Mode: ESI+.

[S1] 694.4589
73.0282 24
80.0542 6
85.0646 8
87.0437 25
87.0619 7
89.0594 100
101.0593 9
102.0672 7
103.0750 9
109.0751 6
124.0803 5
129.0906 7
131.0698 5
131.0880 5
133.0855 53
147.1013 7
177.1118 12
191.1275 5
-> Small ions: 147.1013 C7H15O3+, 133.0855 C6H13O3+, 131.0698 C6H11O3+, 129.0906 C7H13O2+, 109.0751 C6H9N2+, 103.0750 C5H11O2+, 101.0593 C5H9O2+, 89.0594 C4H9O2+, 87.0437 C4H7O2+, 85.0646 C5H9O+, 73.0282 C3H5O2+. Commonly read as 133.0855 (polyethylene glycol unit), 89.0594 (polyethylene glycol unit), though other structures fit. Tentative formulas, best first: C37H64N3O9+ (score 0.09, explains 86%). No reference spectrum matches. Observed at 1691 s.

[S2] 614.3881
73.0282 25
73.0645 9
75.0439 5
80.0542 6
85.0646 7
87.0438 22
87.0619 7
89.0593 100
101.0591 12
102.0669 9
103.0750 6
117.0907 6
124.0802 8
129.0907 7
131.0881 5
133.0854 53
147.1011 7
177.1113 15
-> Tentative formulas, best first: C32H56NO10+ (score 0.69, explains 82%). If right, neutral C32H52O10, [M+NH4]+. If C32H56NO10+: peaks explained: 177.1113 C8H17O4+, 147.1011 C7H15O3+, 133.0854 C6H13O3+, 129.0907 C7H13O2+, 117.0907 C6H13O2+, 103.0750 C5H11O2+, 101.0591 C5H9O2+, 89.0593 C4H9O2+, 87.0438 C4H7O2+, 85.0646 C5H9O+, 75.0439 C3H7O2+, 73.0645 C4H9O+, 73.0282 C3H5O2+. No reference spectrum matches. Observed at 1691 s.

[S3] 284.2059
57.0698 43 C4H9+
59.0490 20 C3H7O+
69.0697 24 C5H9+
73.0282 38 C3H5O2+
83.0854 21 C6H11+
85.0645 15 C5H9O+ (loss of C7H21NO5)
89.0594 100 C4H9O2+ (loss of C8H21NO4)
95.0852 23 C7H11+ (loss of C5H19NO6)
107.0851 17 C8H11+ (loss of C4H19NO6)
109.1009 31 C8H13+ (loss of C4H17NO6)
121.1009 18 C9H13+ (loss of C3H17NO6)
123.1164 17 C9H15+ (loss of C3H15NO6)
125.0957 24 C8H13O+ (loss of C4H17NO5)
133.0856 83 C6H13O3+ (loss of C6H17NO3)
207.1377 27
239.1482 71 C10H23O6+ (loss of C2H7N)
261.0410 16
262.0729 25
-> Tentative composition C12H30NO6+. The call may need more than this one scan. Observed at 1690 s.
Possible structures for C12H26O6 [M+NH4]+ (probability): 3,6,9,12,15-Pentaoxaheptadecan-1-ol, CCOCCOCCOCCOCCOCCO: 0.34; something else: 0.66

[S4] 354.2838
57.0333 4 C3H5O+
57.0698 4
59.0490 51 C3H7O+
69.0695 3
71.0854 3
73.0281 10 C3H5O2+
85.1009 3
87.0438 100 C4H7O2+
88.0472 3
89.0594 9 C4H9O2+
101.0594 6 C5H9O2+
117.0906 19 C6H13O2+
133.0855 5 C6H13O3+
143.1062 9 C8H15O2+
175.1325 5 C9H19O3+ (loss of C8H21NO3)
285.0093 3
308.8992 7
309.2264 2
-> Likely formula C17H36O6 ([M+NH4]+, ion C17H40NO6+). Likely class: Organooxygen compounds. Observed at 1690 s.
Possible structures for C17H36O6 [M+NH4]+ (probability): CCOCC(C)OCC(C)OCC(C)OCC(C)OCC(C)O: 0.10; CCOC(C)COC(C)COC(C)COC(C)COC(C)CO: 0.04; something else: 0.86

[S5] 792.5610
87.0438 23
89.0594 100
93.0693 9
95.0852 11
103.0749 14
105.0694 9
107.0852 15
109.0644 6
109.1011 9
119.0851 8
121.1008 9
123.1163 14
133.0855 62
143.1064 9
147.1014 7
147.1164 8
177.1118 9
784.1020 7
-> Small ions: 147.1164 C11H15+, 147.1014 C7H15O3+, 143.1064 C8H15O2+, 133.0855 C6H13O3+, 123.1163 C9H15+, 121.1008 C9H13+, 119.0851 C9H11+, 109.1011 C8H13+, 109.0644 C7H9O+, 107.0852 C8H11+, 105.0694 C8H9+, 103.0749 C5H11O2+, 95.0852 C7H11+, 93.0693 C7H9+, 89.0594 C4H9O2+, 87.0438 C4H7O2+. Commonly read as 133.0855 (polyethylene glycol unit), 89.0594 (polyethylene glycol unit), though other structures fit. No formula scored well. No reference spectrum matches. Observed at 1693 s.

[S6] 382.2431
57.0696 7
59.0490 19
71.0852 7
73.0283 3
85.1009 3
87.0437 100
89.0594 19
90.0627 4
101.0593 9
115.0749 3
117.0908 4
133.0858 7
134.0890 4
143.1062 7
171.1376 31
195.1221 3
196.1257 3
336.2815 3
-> Small ions: 171.1376 C10H19O2+, 143.1062 C8H15O2+, 133.0858 C6H13O3+, 101.0593 C5H9O2+, 89.0594 C4H9O2+, 87.0437 C4H7O2+, 71.0852 C5H11+, 59.0490 C3H7O+, 57.0696 C4H9+. Commonly read as 89.0594 (polyethylene glycol unit), though other structures fit. Tentative formulas, best first: C17H36NO8+ (score 0.10, explains 87%). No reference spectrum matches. Observed at 1690 s.

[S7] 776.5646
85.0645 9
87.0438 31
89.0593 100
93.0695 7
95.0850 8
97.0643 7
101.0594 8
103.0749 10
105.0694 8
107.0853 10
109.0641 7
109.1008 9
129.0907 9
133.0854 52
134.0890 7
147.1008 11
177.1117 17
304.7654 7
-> Small ions: 147.1008 C7H15O3+, 133.0854 C6H13O3+, 129.0907 C7H13O2+, 109.1008 C8H13+, 109.0641 C7H9O+, 107.0853 C8H11+, 105.0694 C8H9+, 103.0749 C5H11O2+, 101.0594 C5H9O2+, 97.0643 C6H9O+, 95.0850 C7H11+, 93.0695 C7H9+, 89.0593 C4H9O2+, 87.0438 C4H7O2+, 85.0645 C5H9O+. Commonly read as 133.0854 (polyethylene glycol unit), 89.0593 (polyethylene glycol unit), though other structures fit. No formula scored well. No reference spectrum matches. Observed at 1693 s.

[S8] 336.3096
57.0697 28 C4H9+
59.0489 14 C3H7O+
71.0853 25 C5H11+
73.0282 2
73.0645 2
83.0853 2
85.1008 19 C6H13+
87.0437 29 C4H7O2+
89.0593 100
90.0627 3
97.1007 2
99.1165 3
107.0699 6 C4H11O3+
111.1165 2
133.0854 26
151.0960 54 C6H15O4+ (loss of C12H27N)
152.0994 2
319.2833 4 C18H39O4+ (loss of NH3)
-> [M+NH4]+ of C18H38O4; a weak lead is Triethylene Glycol Monododecyl Ether, CCCCCCCCCCCCOCCOCCOCCO or something close to it. Likely class: Organooxygen compounds. Observed at 1692 s.
Possible structures for C18H38O4 [M+NH4]+ (probability): Triethylene Glycol Monododecyl Ether, CCCCCCCCCCCCOCCOCCOCCO: 0.50; something else: 0.50

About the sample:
Sample origin: Archangium primigenium
Instrument: Orbitrap Fusion
Method: Orbitrap Fusion
Dataset: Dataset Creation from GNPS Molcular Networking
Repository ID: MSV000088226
